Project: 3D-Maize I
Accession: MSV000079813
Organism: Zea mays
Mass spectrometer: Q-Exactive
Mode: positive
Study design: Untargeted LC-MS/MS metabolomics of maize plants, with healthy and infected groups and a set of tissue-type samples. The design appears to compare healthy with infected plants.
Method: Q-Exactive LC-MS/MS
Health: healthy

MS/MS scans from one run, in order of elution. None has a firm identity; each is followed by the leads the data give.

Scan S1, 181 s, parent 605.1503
413.086(1.000) <C21H17O9+>; 299.055(0.971) <C16H11O6+>; 85.029(0.857) <C4H5O2+>; 395.076(0.759) <C21H15O8+>; 157.050(0.705) <C7H9O4+>; 431.097(0.473) <C21H19O10+>; 329.065(0.451) <C17H13O7+>; 369.060(0.440) <C19H13O8+>; 353.065(0.311) <C19H13O7+>; 367.081(0.309) <C20H15O7+>
323.055(0.264) <C18H11O6+>; 83.050(0.252) <C5H7O+>; 414.090(0.248); 111.046(0.236)
-> Likely formula C28H28O15 ([M+H]+, ion C28H29O15+). Class: Flavonoids. (p = 0.79)

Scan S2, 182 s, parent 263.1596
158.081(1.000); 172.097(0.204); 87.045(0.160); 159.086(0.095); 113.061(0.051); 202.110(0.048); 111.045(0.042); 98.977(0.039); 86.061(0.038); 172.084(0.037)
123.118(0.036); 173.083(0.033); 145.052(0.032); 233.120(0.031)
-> Precursor loses C3H9NO2 to 172.097. Formula candidates: C11H23N2O5+ (score 0.15, explains 37%). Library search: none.

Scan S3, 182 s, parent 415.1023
353.065(1.000) <C19H13O7+ loss of C2H6O2>; 313.070(0.317) <C17H13O6+>; 354.069(0.274); 299.055(0.225) <C16H11O6+>; 379.081(0.156) <C21H15O7+ loss of 2 H2O>; 397.092(0.124) <C21H17O8+ loss of H2O>; 325.070(0.091) <C18H13O6+ loss of C3H6O3>; 339.050(0.091) <C18H11O7+ loss of C3H8O2>; 283.061(0.069) <C16H11O5+>; 415.102(0.065) <C21H19O9+ precursor>
300.059(0.058); 314.074(0.058); 351.085(0.050); 371.076(0.045) <C19H15O8+ loss of C2H4O>
-> Likely formula C21H18O9 ([M+H]+, ion C21H19O9+). Class: Flavonoids. (p = 0.86).
Structure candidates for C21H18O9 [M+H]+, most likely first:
CC1OC(c2c(O)cc(O)c3c(=O)cc(-c4ccc(O)c(O)c4)oc23)CC(=O)C1O, p=0.10
not listed, p=0.90

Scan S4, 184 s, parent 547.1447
391.081(1.000); 481.112(0.905) <C25H21O10+ loss of CH6O3>; 511.123(0.750) <C26H23O11+ loss of 2 H2O>; 379.081(0.716) <C21H15O7+>; 409.091(0.668) <C22H17O8+>; 493.112(0.603) <C26H21O10+ loss of 3 H2O>; 295.060(0.564) <C17H11O5+>; 349.070(0.536) <C20H13O6+>; 325.070(0.497) <C18H13O6+>; 361.070(0.465)
307.060(0.461) <C18H11O5+>; 337.070(0.428) <C19H13O6+>; 463.102(0.336) <C25H19O9+ loss of CH8O4>; 482.116(0.320)
-> Composition C26H27O13+; not identified further. Class: Flavonoids. (p = 1.00)

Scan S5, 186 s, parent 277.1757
172.097(1.000) <C8H14NO3+>; 87.045(0.558) <C4H7O2+>; 173.103(0.106); 158.081(0.073) <C7H12NO3+>; 149.025(0.054); 88.049(0.030); 173.084(0.028); 86.061(0.025)
-> Best ion formula, uncertain: C12H25N2O5+. (p = 0.90)

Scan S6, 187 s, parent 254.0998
172.097(1.000) <C8H14NO3+ loss of C2H3NaO2>; 87.045(0.495) <C4H7O2+>; 186.112(0.154) <C9H16NO3+ loss of CHNaO2>; 254.100(0.148) <C10H17NNaO5+ precursor>; 173.100(0.126); 101.060(0.067) <C5H9O2+>; 194.079(0.060) <C8H13NNaO3+ loss of C2H4O2>; 88.049(0.039); 95.087(0.027); 86.061(0.026)
-> Tentatively 2-[acetyl(2-acetyloxyethyl)amino]ethyl acetate, CC(=O)OCCN(CCOC(C)=O)C(C)=O (C10H17NO5, [M+Na]+). (p = 0.65).
Structure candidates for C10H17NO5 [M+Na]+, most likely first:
2-[acetyl(2-acetyloxyethyl)amino]ethyl acetate, CC(=O)OCCN(CCOC(C)=O)C(C)=O, p=0.65
not listed, p=0.35

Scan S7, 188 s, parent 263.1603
158.081(1.000) <C7H12NO3+>; 172.097(0.209) <C8H14NO3+ loss of C3H9NO2>; 87.045(0.149) <C4H7O2+>; 159.087(0.098); 113.061(0.078); 86.061(0.036); 111.045(0.032); 123.118(0.031); 218.105(0.030); 81.071(0.027)
173.083(0.021); 162.993(0.021)
-> Best ion formula, uncertain: C11H23N2O5+. (p = 0.80).
Structure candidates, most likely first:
NCCOCCOCCNC(=O)CCCC(=O)O as [M+H]+, p=0.06
2-(butanoylamino)-5-ethoxy-5-oxopentanoic acid, CCCC(=O)NC(CCC(=O)OCC)C(=O)O as [M+NH4]+, p=0.06
not listed, p=0.88

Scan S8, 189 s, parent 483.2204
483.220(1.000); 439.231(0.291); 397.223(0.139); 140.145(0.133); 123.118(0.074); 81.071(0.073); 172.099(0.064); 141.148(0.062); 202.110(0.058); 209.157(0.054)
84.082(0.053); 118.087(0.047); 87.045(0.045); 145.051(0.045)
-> Precursor loses CO2 to 439.231, C3H2O3 to 397.223. Low-mass fragments fit 118.087 C5H12NO2+. No formula scored well. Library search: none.

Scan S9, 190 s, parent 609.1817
395.076(1.000); 299.055(0.890) <C16H11O6+>; 413.086(0.815) <C21H17O9+>; 431.097(0.709) <C21H19O10+>; 339.086(0.537) <C19H15O6+>; 367.081(0.386) <C20H15O7+>; 85.029(0.302) <C4H5O2+>; 396.079(0.292); 329.065(0.284) <C17H13O7+>; 414.090(0.237)
432.101(0.196); 300.058(0.185); 287.055(0.176) <C15H11O6+>; 315.049(0.159) <C16H11O7+>
-> Likely formula C28H32O15 ([M+H]+, ion C28H33O15+). (p = 0.99)

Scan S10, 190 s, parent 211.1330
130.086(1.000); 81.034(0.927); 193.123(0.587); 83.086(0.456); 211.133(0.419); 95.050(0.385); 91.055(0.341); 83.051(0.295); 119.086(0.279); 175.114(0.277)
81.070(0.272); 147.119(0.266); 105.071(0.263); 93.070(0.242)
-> Likely formula C12H18O3 ([M+H]+, ion C12H19O3+).

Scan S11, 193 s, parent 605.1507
299.055(1.000) <C16H11O6+>; 413.087(0.805) <C21H17O9+>; 395.076(0.793) <C21H15O8+>; 85.029(0.405) <C4H5O2+>; 129.055(0.276) <C6H9O3+>; 459.092(0.264) <C22H19O11+>; 329.065(0.262) <C17H13O7+>; 367.081(0.251) <C20H15O7+>; 300.059(0.226); 431.098(0.206) <C21H19O10+>
287.055(0.204) <C15H11O6+>; 353.065(0.199) <C19H13O7+>; 414.090(0.198); 323.055(0.185) <C18H11O6+>
-> Likely formula C28H28O15 ([M+H]+, ion C28H29O15+). Class: Flavonoids. (p = 0.78)

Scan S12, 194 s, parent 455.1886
455.189(1.000) <C20H32NaO10+ precursor>; 91.055(0.132) <C7H7+>; 335.090(0.088); 353.107(0.030); 293.084(0.013) <C9H18NaO9+>; 245.047(0.013); 421.094(0.010); 233.047(0.009); 437.089(0.007); 172.099(0.007)
228.176(0.007); 323.101(0.007); 101.120(0.006); 109.103(0.006)
-> Tentatively 1,4,7,14,17,20-hexaoxacyclohexacosane-8,13,21,26-tetrone, O=C1CCCCC(=O)OCCOCCOC(=O)CCCCC(=O)OCCOCCO1 (C20H32O10, [M+Na]+). Class: Carboxylic acids and derivatives. This ion alone may not settle the call. (p = 0.61)

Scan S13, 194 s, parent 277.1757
172.097(1.000) <C8H14NO3+>; 87.045(0.553) <C4H7O2+>; 173.100(0.117); 158.081(0.069) <C7H12NO3+>; 149.025(0.042); 88.049(0.027); 86.061(0.024)
-> Best ion formula, uncertain: C12H25N2O5+. (p = 0.90)

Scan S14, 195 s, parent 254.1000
172.097(1.000) <C8H14NO3+ loss of C2H3NaO2>; 87.045(0.534) <C4H7O2+>; 254.104(0.141); 173.100(0.106); 186.112(0.097) <C9H16NO3+ loss of CHNaO2>; 101.060(0.069) <C5H9O2+>; 194.082(0.058) <C10H12NO3+ loss of H5NaO2>; 99.046(0.036)
-> Tentatively 2-[acetyl(2-acetyloxyethyl)amino]ethyl acetate, CC(=O)OCCN(CCOC(C)=O)C(C)=O (C10H17NO5, [M+Na]+). Class: Carboxylic acids and derivatives. (p = 0.65).
Structure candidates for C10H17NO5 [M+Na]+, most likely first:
2-[acetyl(2-acetyloxyethyl)amino]ethyl acetate, CC(=O)OCCN(CCOC(C)=O)C(C)=O, p=0.65
not listed, p=0.35

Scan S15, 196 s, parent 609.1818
395.076(1.000); 413.086(0.925) <C21H17O9+>; 431.097(0.823) <C21H19O10+>; 299.055(0.745) <C16H11O6+>; 339.086(0.412) <C19H15O6+>; 367.081(0.396) <C20H15O7+>; 396.079(0.298); 85.029(0.269) <C4H5O2+>; 414.090(0.268); 329.066(0.245) <C17H13O7+>
432.101(0.207); 300.059(0.158); 303.050(0.151) <C15H11O7+>; 315.050(0.147) <C16H11O7+>
-> Likely formula C28H32O15 ([M+H]+, ion C28H33O15+). (p = 0.99)

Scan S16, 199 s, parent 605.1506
299.055(1.000) <C16H11O6+>; 413.086(0.816) <C21H17O9+>; 395.076(0.630) <C21H15O8+>; 85.029(0.404) <C4H5O2+>; 459.092(0.269) <C22H19O11+>; 414.090(0.190); 287.055(0.163) <C15H11O6+>; 396.080(0.160); 367.082(0.159) <C20H15O7+>; 129.055(0.158) <C6H9O3+>
300.064(0.146) <C16H12O6+•>; 355.081(0.134) <C19H15O7+>; 323.055(0.133) <C18H11O6+>; 353.064(0.127)
-> Likely formula C28H28O15 ([M+H]+, ion C28H29O15+). (p = 0.81)

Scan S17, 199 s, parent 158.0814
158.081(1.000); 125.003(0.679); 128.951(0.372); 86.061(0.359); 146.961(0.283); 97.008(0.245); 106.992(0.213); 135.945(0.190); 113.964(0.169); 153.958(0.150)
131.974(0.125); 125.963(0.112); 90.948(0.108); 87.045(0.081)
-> Composition C7H12NO3+; not identified further. This ion alone may not settle the call. Some main peaks are unassigned, so the spectrum may be mixed.

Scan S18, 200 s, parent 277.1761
172.097(1.000) <C8H14NO3+>; 87.045(0.532) <C4H7O2+>; 173.103(0.112); 158.081(0.070) <C7H12NO3+>; 149.025(0.035); 86.061(0.033); 172.076(0.032); 88.049(0.023)
-> Best ion formula, uncertain: C12H25N2O5+. (p = 0.90)

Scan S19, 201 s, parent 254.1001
172.097(1.000) <C8H14NO3+ loss of C2H3NaO2>; 87.045(0.514) <C4H7O2+>; 254.099(0.146) <C10H17NNaO5+ precursor>; 186.113(0.127) <C9H16NO3+ loss of CHNaO2>; 173.100(0.106); 101.060(0.081) <C5H9O2+>; 194.079(0.064) <C8H13NNaO3+ loss of C2H4O2>; 232.932(0.036); 86.061(0.030); 250.943(0.029)
88.049(0.026)
-> Tentatively 2-[acetyl(2-acetyloxyethyl)amino]ethyl acetate, CC(=O)OCCN(CCOC(C)=O)C(C)=O (C10H17NO5, [M+Na]+). (p = 0.65).
Structure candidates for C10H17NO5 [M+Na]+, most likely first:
2-[acetyl(2-acetyloxyethyl)amino]ethyl acetate, CC(=O)OCCN(CCOC(C)=O)C(C)=O, p=0.65
not listed, p=0.35

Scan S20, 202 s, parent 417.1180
299.055(1.000) <C16H11O6+>; 337.070(0.870) <C19H13O6+ loss of C2H8O3>; 399.107(0.674) <C21H19O8+ loss of H2O>; 381.097(0.632) <C21H17O7+ loss of 2 H2O>; 355.081(0.512) <C19H15O7+ loss of C2H6O2>; 313.070(0.506) <C17H13O6+>; 325.070(0.267) <C18H13O6+ loss of C3H8O3>; 287.055(0.260) <C15H11O6+>; 343.081(0.247) <C18H15O7+ loss of C3H6O2>; 338.074(0.240)
339.086(0.228) <C19H15O6+ loss of C2H6O3>; 300.058(0.212); 400.110(0.190); 382.100(0.175)
-> Tentatively CC1OC(c2c(O)cc(O)c3c(=O)cc(-c4ccc(O)c(O)c4)oc23)CC(O)C1O or a related isomer (C21H20O9, [M+H]+). Class: Flavonoids. (p = 0.51).
Structure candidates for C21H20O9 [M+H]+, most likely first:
CC1OC(c2c(O)cc(O)c3c(=O)cc(-c4ccc(O)c(O)c4)oc23)CC(O)C1O, p=0.13
CC1OC(c2c(O)cc3oc(-c4ccc(O)c(O)c4)cc(=O)c3c2O)CC(O)C1O, p=0.04
not listed, p=0.83

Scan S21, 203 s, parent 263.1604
158.081(1.000) <C7H12NO3+>; 172.097(0.171) <C8H14NO3+ loss of C3H9NO2>; 87.045(0.125) <C4H7O2+>; 159.087(0.086); 86.061(0.075); 218.105(0.059); 123.118(0.031); 159.074(0.028); 182.127(0.020)
-> Best ion formula, uncertain: C11H23N2O5+. (p = 0.80).
Structure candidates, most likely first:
NCCOCCOCCNC(=O)CCCC(=O)O as [M+H]+, p=0.06
2-(butanoylamino)-5-ethoxy-5-oxopentanoic acid, CCCC(=O)NC(CCC(=O)OCC)C(=O)O as [M+NH4]+, p=0.06
not listed, p=0.88

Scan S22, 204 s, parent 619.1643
287.055(1.000) <C15H11O6+>; 129.055(0.347) <C6H9O3+>; 299.055(0.336) <C16H11O6+>; 397.092(0.318) <C21H17O8+>; 413.085(0.284); 395.076(0.235) <C21H15O8+>; 379.082(0.222) <C21H15O7+>; 431.097(0.211) <C21H19O10+>; 341.066(0.206) <C18H13O7+>; 283.065(0.162)
415.110(0.159) <C14H23O14+>; 367.082(0.157) <C20H15O7+>; 313.076(0.151) <C10H17O11+>; 329.071(0.133) <C10H17O12+>
-> Best ion formula, uncertain: C29H31O15+. This ion alone may not settle the call. (p = 0.55)

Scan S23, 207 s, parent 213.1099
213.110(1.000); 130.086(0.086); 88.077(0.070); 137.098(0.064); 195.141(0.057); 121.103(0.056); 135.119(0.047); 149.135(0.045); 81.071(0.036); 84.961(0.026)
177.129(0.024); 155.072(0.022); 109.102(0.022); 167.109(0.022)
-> Composition C9H18NaO4+; not identified further. This ion alone may not settle the call.

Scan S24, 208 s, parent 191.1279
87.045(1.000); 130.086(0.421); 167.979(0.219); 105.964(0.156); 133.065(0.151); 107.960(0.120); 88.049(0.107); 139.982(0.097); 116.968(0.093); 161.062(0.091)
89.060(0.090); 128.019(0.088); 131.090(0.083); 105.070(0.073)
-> Likely formula C9H18O4 ([M+H]+, ion C9H19O4+). Some main peaks are unassigned, so the spectrum may be mixed.

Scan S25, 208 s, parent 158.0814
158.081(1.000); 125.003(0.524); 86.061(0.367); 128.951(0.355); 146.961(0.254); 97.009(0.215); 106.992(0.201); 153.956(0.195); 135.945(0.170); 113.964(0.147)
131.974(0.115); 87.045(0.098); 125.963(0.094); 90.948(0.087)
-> Composition C7H12NO3+; not identified further. This ion alone may not settle the call. Some main peaks are unassigned, so the spectrum may be mixed.

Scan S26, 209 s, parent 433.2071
155.070(1.000) <C8H11O3+>; 433.207(0.313) <C20H33O10+ precursor>; 173.081(0.249) <C8H13O4+>; 217.107(0.179) <C10H17O5+>; 111.044(0.177) <C6H7O2+>; 156.074(0.122); 83.050(0.080) <C5H7O+>; 389.187(0.073); 331.087(0.072); 127.077(0.054)
202.110(0.052); 123.118(0.048); 129.056(0.046) <C6H9O3+>; 101.061(0.043)
-> Tentatively 1,4,7,14,17,20-hexaoxacyclohexacosane-8,13,21,26-tetrone, O=C1CCCCC(=O)OCCOCCOC(=O)CCCCC(=O)OCCOCCO1 (C20H32O10, [M+H]+). Class: Carboxylic acids and derivatives. (p = 0.66).
Structure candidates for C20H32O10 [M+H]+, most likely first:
1,4,7,14,17,20-hexaoxacyclohexacosane-8,13,21,26-tetrone, O=C1CCCCC(=O)OCCOCCOC(=O)CCCCC(=O)OCCOCCO1, p=0.66
not listed, p=0.34

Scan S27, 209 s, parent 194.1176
194.117(1.000) <C11H16NO2+ precursor>; 135.044(0.479) <C8H7O2+ loss of C3H9N>; 178.052(0.067); 113.964(0.063); 89.061(0.056); 136.049(0.048); 109.960(0.048); 177.057(0.042); 150.057(0.040); 131.976(0.039)
149.964(0.036); 137.098(0.035); 107.051(0.033); 121.103(0.033)
-> Composition C11H16NO2+; not identified further. This scan alone may not settle the call. (p = 0.97)

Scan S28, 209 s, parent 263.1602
158.081(1.000) <C7H12NO3+>; 172.097(0.172) <C8H14NO3+ loss of C3H9NO2>; 87.045(0.142) <C4H7O2+>; 159.086(0.087); 173.083(0.025); 81.071(0.024); 218.105(0.024); 86.061(0.022); 83.051(0.021)
-> Best ion formula, uncertain: C11H23N2O5+. (p = 0.80).
Structure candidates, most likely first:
NCCOCCOCCNC(=O)CCCC(=O)O as [M+H]+, p=0.06
2-(butanoylamino)-5-ethoxy-5-oxopentanoic acid, CCCC(=O)NC(CCC(=O)OCC)C(=O)O as [M+NH4]+, p=0.06
not listed, p=0.88

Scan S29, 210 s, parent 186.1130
101.060(1.000) <C5H9O2+ loss of C4H7NO>; 87.045(0.562) <C4H7O2+ loss of C5H9NO>; 186.115(0.376); 84.045(0.343) <C4H6NO+>; 88.022(0.336); 163.117(0.269); 163.943(0.167); 93.037(0.153); 123.947(0.153); 84.961(0.128)
79.022(0.127); 181.953(0.121); 123.117(0.117); 85.029(0.108) <C4H5O2+>
-> Best ion formula, uncertain: C9H16NO3+. (p = 0.78)
